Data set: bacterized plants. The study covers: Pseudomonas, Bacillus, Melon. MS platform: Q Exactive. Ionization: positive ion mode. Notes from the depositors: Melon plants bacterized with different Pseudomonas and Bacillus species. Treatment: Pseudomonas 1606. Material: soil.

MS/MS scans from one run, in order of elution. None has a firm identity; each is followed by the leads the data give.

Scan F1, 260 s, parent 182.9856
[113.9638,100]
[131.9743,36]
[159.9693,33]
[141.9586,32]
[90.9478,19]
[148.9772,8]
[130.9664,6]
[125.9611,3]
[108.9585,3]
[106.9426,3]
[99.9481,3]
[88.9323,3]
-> Reads as inorganic or metal-containing ion. Confidence 0.80.

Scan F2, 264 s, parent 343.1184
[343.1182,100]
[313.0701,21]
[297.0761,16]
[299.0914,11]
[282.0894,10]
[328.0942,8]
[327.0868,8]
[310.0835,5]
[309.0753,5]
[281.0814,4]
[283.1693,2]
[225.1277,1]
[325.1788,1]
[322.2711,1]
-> Losses from the precursor: C2H6O to 297.0761. Ion C19H19O6+, likely [M+H]+ of C19H18O6; structure open. Class: Flavonoids. Confidence 0.99.
Structure candidates for C19H18O6 [M+H]+, most likely first: zapotin, COc1cccc(OC)c1-c1cc(=O)c2c(OC)c(OC)ccc2o1 (0.11); other (0.89)

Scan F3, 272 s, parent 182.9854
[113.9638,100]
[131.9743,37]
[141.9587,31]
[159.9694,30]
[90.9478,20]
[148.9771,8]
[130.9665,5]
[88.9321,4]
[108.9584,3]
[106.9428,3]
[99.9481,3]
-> Reads as inorganic or metal-containing ion. Confidence 0.80.

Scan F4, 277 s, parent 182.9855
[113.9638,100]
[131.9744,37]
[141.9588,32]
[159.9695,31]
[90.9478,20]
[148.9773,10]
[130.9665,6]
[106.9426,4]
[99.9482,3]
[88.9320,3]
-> Reads as inorganic or metal-containing ion. Confidence 0.80.

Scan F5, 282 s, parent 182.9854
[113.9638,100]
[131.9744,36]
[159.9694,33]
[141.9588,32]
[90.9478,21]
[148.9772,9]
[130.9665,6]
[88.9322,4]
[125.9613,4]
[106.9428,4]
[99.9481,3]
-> Reads as inorganic or metal-containing ion. Confidence 0.80.

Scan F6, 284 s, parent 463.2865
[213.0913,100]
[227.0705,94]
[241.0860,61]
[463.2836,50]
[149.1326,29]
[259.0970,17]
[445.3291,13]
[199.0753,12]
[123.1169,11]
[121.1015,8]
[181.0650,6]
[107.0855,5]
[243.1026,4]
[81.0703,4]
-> Ion formula probably C30H39O4+. Another ion of the same compound would help confirm this. Confidence 0.75.

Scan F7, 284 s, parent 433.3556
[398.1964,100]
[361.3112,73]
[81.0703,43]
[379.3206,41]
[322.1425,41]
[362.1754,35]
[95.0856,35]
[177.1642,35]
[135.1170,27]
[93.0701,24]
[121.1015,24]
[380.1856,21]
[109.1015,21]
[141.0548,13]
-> Ion formula probably C24H49O6+. A better scan would help confirm this. Confidence 0.57.

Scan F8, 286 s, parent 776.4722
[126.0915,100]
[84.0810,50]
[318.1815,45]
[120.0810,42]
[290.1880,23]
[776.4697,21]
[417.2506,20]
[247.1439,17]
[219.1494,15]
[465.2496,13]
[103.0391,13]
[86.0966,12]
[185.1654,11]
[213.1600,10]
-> Small ions: 120.0810 C8H10N+, 103.0391 C4H7O3+, 86.0966 C5H12N+, 84.0810 C5H10N+. Commonly read as 120.0810 (phenylalanine immonium), 84.0810 (lysine or pipecolate immonium), though other structures fit. No formula scored well. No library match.

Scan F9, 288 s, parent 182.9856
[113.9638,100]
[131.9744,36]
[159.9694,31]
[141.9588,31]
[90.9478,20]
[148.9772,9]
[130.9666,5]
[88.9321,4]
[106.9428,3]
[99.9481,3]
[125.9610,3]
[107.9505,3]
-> Reads as inorganic or metal-containing ion. Confidence 0.80.

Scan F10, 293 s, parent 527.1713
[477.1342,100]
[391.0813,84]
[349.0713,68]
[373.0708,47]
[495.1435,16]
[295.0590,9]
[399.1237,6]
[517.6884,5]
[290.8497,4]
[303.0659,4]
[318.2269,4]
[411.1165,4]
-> Losses from the precursor: CH4O to 495.1435. Candidate ion formulas, none certain: C31H27O8+ (score 0.24, explains 85%). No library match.

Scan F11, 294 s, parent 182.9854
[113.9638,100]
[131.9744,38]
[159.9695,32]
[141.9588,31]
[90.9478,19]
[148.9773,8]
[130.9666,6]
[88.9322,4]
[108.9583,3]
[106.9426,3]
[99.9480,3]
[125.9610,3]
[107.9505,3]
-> Reads as inorganic or metal-containing ion. Confidence 0.80.

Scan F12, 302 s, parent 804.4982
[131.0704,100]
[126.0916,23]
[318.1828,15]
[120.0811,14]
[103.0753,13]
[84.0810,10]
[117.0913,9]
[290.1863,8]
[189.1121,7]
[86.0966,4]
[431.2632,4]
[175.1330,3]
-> Small ions: 120.0811 C8H10N+, 84.0810 C5H10N+. No formula scored well. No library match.

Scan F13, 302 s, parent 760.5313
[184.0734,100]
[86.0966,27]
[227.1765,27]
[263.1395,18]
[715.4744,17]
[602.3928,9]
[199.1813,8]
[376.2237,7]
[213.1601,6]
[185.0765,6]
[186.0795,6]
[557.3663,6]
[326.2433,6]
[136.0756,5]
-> Losses from the precursor: C2H7N to 715.4744. Ion formula probably C42H76NNaO7P+. Class: Glycerophospholipids. A better scan would help confirm this. Confidence 0.72.

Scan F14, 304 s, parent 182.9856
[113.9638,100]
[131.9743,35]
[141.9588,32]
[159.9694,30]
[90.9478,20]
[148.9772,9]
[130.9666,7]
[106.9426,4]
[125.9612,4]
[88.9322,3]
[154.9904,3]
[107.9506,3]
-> Reads as inorganic or metal-containing ion. Confidence 0.80.

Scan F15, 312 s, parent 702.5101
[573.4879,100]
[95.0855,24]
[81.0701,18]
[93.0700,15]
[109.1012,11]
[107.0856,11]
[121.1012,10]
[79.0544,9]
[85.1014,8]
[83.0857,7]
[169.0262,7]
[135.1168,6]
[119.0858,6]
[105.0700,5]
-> Main product ions: 573.4879 C37H65O4+, 95.0855 C7H11+, 81.0701 C6H9+. [M+NH4]+ of C38H69O8P; a weak lead is CCC=CCC=CCC=CCCCCCCCC(=O)OC(COC(=O)CCCCCCCCCCCCCCC)COP(=O)(O)OC or something close to it. Class: Glycerophospholipids. Confidence 0.62.
Structure candidates for C38H69O8P [M+NH4]+, most likely first: CCC=CCC=CCC=CCCCCCCCC(=O)OC(COC(=O)CCCCCCCCCCCCCCC)COP(=O)(O)OC (0.62); CCC=CCC=CCC=CCCCCCCCC(=O)OCC(COP(=O)(O)OC)OC(=O)CCCCCCCCCCCCCCC (in silico) (0.04); other (0.34)

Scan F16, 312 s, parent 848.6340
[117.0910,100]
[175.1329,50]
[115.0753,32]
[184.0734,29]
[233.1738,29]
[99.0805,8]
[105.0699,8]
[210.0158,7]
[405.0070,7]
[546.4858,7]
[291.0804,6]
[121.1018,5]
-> Likely CC(O)COC(C)COC(C)COC(C)COC(C)COC(C)COC(C)COC(C)COC(C)COC(C)COC(C)COC(C)COC(C)COC(C)CO (C42H86O15, [M+NH4]+). Class: Organooxygen compounds. Confidence 0.75.
Structure candidates for C42H86O15 [M+NH4]+, most likely first: CC(O)COC(C)COC(C)COC(C)COC(C)COC(C)COC(C)COC(C)COC(C)COC(C)COC(C)COC(C)COC(C)COC(C)CO (0.75); other (0.25)

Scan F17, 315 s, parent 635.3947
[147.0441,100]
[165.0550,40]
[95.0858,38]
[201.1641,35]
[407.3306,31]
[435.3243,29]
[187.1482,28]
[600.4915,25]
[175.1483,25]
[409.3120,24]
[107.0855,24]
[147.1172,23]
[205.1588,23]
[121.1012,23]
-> Fragments: 435.3243 C30H43O2+, 407.3306 C29H43O+, 201.1641 C15H21+, 165.0550 C9H9O3+, 147.0441 C9H7O2+, 95.0858 C7H11+. [M+H]+ of C39H54O7; a weak lead is 3-O-Coumaroylarjunolic acid, CC1(C)CCC2(C(=O)O)CCC3(C)C(=CCC4C5(C)CC(O)C(OC(=O)C=Cc6ccc(O)cc6)C(C)(CO)C5CCC43C)C2C1 or something close to it. Confidence 0.51.
Structure candidates for C39H54O7 [M+H]+, most likely first: 3-O-trans-p-coumaroyltormentic acid, CC1CCC2(C(=O)O)CCC3(C)C(=CCC4C5(C)CC(O)C(OC(=O)C=Cc6ccc(O)cc6)C(C)(C)C5CCC43C)C2C1(C)O (0.17); 3-O-Coumaroylarjunolic acid, CC1(C)CCC2(C(=O)O)CCC3(C)C(=CCC4C5(C)CC(O)C(OC(=O)C=Cc6ccc(O)cc6)C(C)(CO)C5CCC43C)C2C1 (0.04); CC1(C)CCC2(C(=O)O)CCC3(C)C(=CCC4C5(C)CC(O)C(O)C(C)(COC(=O)C=Cc6ccc(O)cc6)C5CCC43C)C2C1 (0.04); 3-O-Coumaroylasiatic acid, CC1CCC2(C(=O)O)CCC3(C)C(=CCC4C5(C)CC(O)C(OC(=O)C=Cc6ccc(O)cc6)C(C)(CO)C5CCC43C)C2C1C (0.03); other (0.72)

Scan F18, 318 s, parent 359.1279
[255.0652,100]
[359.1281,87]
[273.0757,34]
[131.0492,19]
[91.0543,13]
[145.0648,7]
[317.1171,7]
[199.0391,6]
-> Fragments: 255.0652 C15H11O4+, 145.0648 C10H9O+, 131.0492 C9H7O+, 91.0543 C7H7+. Ion C23H19O4+, likely [M+H]+ of C23H18O4; structure open. Confidence 0.80.
Structure candidates for C23H18O4 [M+H]+, most likely first: Cc1c(O)c(C(=O)C=Cc2ccccc2)c(C=Cc2ccccc2)oc1=O (in silico) (0.17); other (0.83)

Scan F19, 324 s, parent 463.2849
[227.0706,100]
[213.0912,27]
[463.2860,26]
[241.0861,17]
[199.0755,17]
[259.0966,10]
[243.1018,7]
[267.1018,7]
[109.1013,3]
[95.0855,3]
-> Candidate ion formulas, none certain: C30H39O4+ (score 0.79, explains 100%). The first would be C30H38O4 as [M+H]+. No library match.

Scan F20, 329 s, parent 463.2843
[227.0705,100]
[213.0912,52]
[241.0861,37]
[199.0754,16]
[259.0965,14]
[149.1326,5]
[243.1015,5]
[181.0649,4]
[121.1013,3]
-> Small ions: 149.1326 C11H17+. Candidate ion formulas, none certain: C30H39O4+ (score 0.75, explains 95%); C22H43N2O6S+ (score 0.21, explains 95%). The first would be C30H38O4 as [M+H]+. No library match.

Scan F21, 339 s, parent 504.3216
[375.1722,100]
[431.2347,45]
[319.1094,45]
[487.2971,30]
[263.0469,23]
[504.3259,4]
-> Losses from the precursor: NH3 to 487.2971. Fragment formulas: 431.2347 C25H36O4P+, 375.1722 C21H28O4P+, 319.1094 C17H20O4P+. [M+NH4]+ of C29H43O4P; best candidate, uncertain: CC(C)(C)c1cc2c(c(C(C)(C)C)c1)OP(=O)(O)Oc1c(cc(C(C)(C)C)cc1C(C)(C)C)C2. Confidence 0.63.
Structure candidates for C29H43O4P [M+NH4]+, most likely first: CC(C)(C)c1cc2c(c(C(C)(C)C)c1)OP(=O)(O)Oc1c(cc(C(C)(C)C)cc1C(C)(C)C)C2 (0.63); other (0.37)

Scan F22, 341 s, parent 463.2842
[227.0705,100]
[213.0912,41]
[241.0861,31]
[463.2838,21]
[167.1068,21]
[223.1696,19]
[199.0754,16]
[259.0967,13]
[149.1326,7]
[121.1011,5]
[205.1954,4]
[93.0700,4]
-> Reads as siloxane background ion. A better scan would help confirm this. Confidence 0.76.

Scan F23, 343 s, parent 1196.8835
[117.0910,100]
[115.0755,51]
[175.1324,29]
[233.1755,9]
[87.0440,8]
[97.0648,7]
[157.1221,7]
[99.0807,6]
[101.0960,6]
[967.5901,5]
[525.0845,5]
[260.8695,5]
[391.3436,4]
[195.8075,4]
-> [M+NH4]+ of C60H122O21; best candidate, uncertain: CC(O)COC(C)COC(C)COC(C)COC(C)COC(C)COC(C)COC(C)COC(C)COC(C)COC(C)COC(C)COC(C)COC(C)COC(C)COC(C)COC(C)COC(C)COC(C)COC(C)CO. Confidence 0.64.
Structure candidates for C60H122O21 [M+NH4]+, most likely first: CC(O)COC(C)COC(C)COC(C)COC(C)COC(C)COC(C)COC(C)COC(C)COC(C)COC(C)COC(C)COC(C)COC(C)COC(C)COC(C)COC(C)COC(C)COC(C)COC(C)CO (0.64); other (0.36)

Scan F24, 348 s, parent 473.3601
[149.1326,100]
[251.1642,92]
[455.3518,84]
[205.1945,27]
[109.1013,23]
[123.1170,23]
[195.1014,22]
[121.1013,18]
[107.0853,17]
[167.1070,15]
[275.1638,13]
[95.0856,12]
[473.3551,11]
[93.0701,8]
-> Losses from the precursor: H2O to 455.3518. Ion C30H49O4+, likely [M+H]+ of C30H48O4; structure open. Confidence 0.86.

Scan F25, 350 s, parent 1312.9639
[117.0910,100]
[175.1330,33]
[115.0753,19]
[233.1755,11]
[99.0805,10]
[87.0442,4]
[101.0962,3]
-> [M+NH4]+ of C66H134O23; best candidate, uncertain: CC(O)COC(C)COC(C)COC(C)COC(C)COC(C)COC(C)COC(C)COC(C)COC(C)COC(C)COC(C)COC(C)COC(C)COC(C)COC(C)COC(C)COC(C)COC(C)COC(C)COC(C)COC(C)CO. Confidence 0.62.
Structure candidates for C66H134O23 [M+NH4]+, most likely first: CC(O)COC(C)COC(C)COC(C)COC(C)COC(C)COC(C)COC(C)COC(C)COC(C)COC(C)COC(C)COC(C)COC(C)COC(C)COC(C)COC(C)COC(C)COC(C)COC(C)COC(C)COC(C)CO (0.62); other (0.38)

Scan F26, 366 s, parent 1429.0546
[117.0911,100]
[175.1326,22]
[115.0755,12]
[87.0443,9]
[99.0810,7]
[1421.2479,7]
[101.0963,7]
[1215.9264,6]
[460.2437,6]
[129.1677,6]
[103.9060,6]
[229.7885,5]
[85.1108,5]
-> [M+NH4]+ of C72H146O25; best candidate, uncertain: CC(O)COC(C)COC(C)COC(C)COC(C)COC(C)COC(C)COC(C)COC(C)COC(C)COC(C)COC(C)COC(C)COC(C)COC(C)COC(C)COC(C)COC(C)COC(C)COC(C)COC(C)COC(C)COC(C)COC(C)CO. Confidence 0.61.
Structure candidates for C72H146O25 [M+NH4]+, most likely first: CC(O)COC(C)COC(C)COC(C)COC(C)COC(C)COC(C)COC(C)COC(C)COC(C)COC(C)COC(C)COC(C)COC(C)COC(C)COC(C)COC(C)COC(C)COC(C)COC(C)COC(C)COC(C)COC(C)COC(C)CO (0.61); other (0.39)

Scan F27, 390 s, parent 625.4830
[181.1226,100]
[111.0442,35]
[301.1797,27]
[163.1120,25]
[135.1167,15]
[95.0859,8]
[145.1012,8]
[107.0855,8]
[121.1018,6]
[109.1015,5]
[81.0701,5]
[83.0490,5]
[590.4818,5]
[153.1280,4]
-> Small ions: 145.1012 C11H13+, 135.1167 C10H15+, 121.1018 C9H13+, 109.1015 C8H13+, 107.0855 C8H11+, 95.0859 C7H11+, 81.0701 C6H9+. Candidate ion formulas, none certain: C40H65O5+ (score 0.49, explains 97%). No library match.

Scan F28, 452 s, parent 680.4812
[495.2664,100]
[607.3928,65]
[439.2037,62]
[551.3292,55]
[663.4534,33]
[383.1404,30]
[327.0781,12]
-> Losses from the precursor: NH3 to 663.4534. Main product ions: 607.3928 C38H56O4P+, 551.3292 C34H48O4P+, 495.2664 C30H40O4P+, 439.2037 C26H32O4P+. Likely Tris(2,4-di-tert-butylphenyl)phosphate, CC(C)(C)c1ccc(OP(=O)(Oc2ccc(C(C)(C)C)cc2C(C)(C)C)Oc2ccc(C(C)(C)C)cc2C(C)(C)C)c(C(C)(C)C)c1 (C42H63O4P, [M+NH4]+). Class: Organic phosphoric acids and derivatives. Confidence 0.84.
Structure candidates for C42H63O4P [M+NH4]+, most likely first: Tris(2,4-di-tert-butylphenyl)phosphate, CC(C)(C)c1ccc(OP(=O)(Oc2ccc(C(C)(C)C)cc2C(C)(C)C)Oc2ccc(C(C)(C)C)cc2C(C)(C)C)c(C(C)(C)C)c1 (0.84); other (0.16)

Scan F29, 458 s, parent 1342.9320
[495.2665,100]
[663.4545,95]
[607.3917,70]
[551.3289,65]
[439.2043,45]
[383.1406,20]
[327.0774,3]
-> Ion formula probably C84H130NO8P2+. Another ion of the same compound would help confirm this. Some main peaks are unassigned, so the spectrum may be mixed.
